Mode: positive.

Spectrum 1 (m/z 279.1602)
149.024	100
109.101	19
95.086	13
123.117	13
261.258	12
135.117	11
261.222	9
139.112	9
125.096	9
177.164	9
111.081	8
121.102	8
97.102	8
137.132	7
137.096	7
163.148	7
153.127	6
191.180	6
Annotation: Likely formula C16H22O4 ([M+H]+, ion C16H23O4+). Likely class: Benzene and substituted derivatives. (p = 0.95). tR 24.0 min.
Ranked candidates for C16H22O4 [M+H]+: Dibutyl phthalate, CCCCOC(=O)c1ccccc1C(=O)OCCCC: 0.20; Diisobutyl phthalate, CC(C)COC(=O)c1ccccc1C(=O)OCC(C)C: 0.11; MEHP, CCCCC(CC)COC(=O)c1ccccc1C(=O)O: 0.06; Octyl hydrogen phthalate, CCCCCCCCOC(=O)c1ccccc1C(=O)O: 0.04; none of these: 0.59

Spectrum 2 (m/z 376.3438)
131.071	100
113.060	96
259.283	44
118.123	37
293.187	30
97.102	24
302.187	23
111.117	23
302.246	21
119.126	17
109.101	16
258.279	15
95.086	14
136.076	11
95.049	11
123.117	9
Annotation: Assigned ions: 131.071 C6H11O3+, 113.060 C6H9O2+. Tentative composition C21H46NO4+. (p = 0.66). tR 24.1 min.

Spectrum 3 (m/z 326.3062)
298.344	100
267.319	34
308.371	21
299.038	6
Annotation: Ion formula C20H40NO2+; adduct and structure open. Much of the strong signal is not assigned to this ion. tR 24.2 min.

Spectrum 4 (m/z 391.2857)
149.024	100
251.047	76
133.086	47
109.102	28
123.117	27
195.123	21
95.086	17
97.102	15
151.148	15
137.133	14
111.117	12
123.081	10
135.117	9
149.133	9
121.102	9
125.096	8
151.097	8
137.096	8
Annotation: Peaks explained: 149.024 C8H5O3+, 123.117 C9H15+, 109.102 C8H13+. Tentative composition C24H39O4+. (p = 0.68). tR 24.2 min.

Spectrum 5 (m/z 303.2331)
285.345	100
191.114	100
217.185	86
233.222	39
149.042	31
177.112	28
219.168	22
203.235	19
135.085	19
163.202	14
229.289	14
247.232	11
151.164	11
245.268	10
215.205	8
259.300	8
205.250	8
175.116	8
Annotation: Ion formula C20H31O2+; adduct and structure open. A better scan would help confirm this. Much of the strong signal is not assigned to this ion. tR 24.3 min.

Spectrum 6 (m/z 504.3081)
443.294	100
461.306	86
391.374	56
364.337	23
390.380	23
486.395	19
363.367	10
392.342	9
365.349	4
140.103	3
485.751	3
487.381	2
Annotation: Ion formula C23H48NNaO7P+; adduct and structure open. A better scan would help confirm this. tR 24.4 min.

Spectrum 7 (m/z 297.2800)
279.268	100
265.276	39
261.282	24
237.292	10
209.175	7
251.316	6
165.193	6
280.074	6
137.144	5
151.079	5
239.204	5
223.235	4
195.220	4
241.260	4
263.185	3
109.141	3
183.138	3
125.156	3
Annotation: Mass differences fit H2O to 279.268. Likely formula C19H36O2 ([M+H]+, ion C19H37O2+). (p = 0.84). tR 24.5 min.

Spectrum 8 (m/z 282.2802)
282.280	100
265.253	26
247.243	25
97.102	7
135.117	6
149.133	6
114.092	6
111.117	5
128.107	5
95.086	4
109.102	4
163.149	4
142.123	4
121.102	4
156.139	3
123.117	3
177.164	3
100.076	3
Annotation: Mass differences fit NH3 to 265.253, H2O + NH3 to 247.243. Tentatively the lipid FA 18:1 amide (C18H35NO, [M+H]+). (p = 0.61). tR 24.5 min.

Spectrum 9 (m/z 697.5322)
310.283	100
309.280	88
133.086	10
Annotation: Tentative composition C36H74NO11+. What was isolated is the M+1 isotope of that ion. tR 24.6 min.

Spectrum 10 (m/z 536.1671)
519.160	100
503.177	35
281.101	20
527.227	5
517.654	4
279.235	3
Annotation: Reads as siloxane background ion. A better scan would help confirm this. (p = 0.93). tR 24.7 min.

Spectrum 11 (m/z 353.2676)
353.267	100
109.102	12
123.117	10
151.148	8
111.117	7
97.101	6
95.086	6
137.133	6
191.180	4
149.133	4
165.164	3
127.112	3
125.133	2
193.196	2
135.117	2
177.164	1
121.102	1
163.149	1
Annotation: Tentative composition C19H38NaO4+. This ion alone may not settle the call. (p = 0.78). tR 24.8 min.

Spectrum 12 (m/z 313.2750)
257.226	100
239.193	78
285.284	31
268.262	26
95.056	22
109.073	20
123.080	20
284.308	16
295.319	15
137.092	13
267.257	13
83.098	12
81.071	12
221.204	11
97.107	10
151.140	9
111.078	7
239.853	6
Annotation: Tentative composition C19H37O3+. tR 24.8 min.

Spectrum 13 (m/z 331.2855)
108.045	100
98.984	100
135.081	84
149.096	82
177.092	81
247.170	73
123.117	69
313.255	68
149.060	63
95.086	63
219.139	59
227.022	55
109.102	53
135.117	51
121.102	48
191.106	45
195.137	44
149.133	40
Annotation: Tentative composition C19H39O4+. tR 24.9 min.

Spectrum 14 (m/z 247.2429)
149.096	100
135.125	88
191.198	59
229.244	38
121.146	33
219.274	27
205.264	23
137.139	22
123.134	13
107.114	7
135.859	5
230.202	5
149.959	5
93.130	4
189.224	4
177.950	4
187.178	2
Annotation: Ion formula C18H31+; adduct and structure open. A better scan would help confirm this. Much of the strong signal is not assigned to this ion. tR 25.0 min.

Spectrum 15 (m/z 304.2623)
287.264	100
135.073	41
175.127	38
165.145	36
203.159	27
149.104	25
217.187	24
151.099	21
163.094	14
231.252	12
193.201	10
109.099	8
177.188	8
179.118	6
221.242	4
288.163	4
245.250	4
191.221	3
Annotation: Tentative composition C20H34NO+. A better scan would help confirm this. Much of the strong signal is not assigned to this ion. tR 25.0 min.

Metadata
Sample origin: Homo sapiens
Acquired on: LTQ Orbitrap Velos
Sample metadata: treatment: mock infection (control); method: lipidomics LC-MS/MS, HSST3 column, positive mode; time: 24 h; material: primary lung fibroblasts
Study: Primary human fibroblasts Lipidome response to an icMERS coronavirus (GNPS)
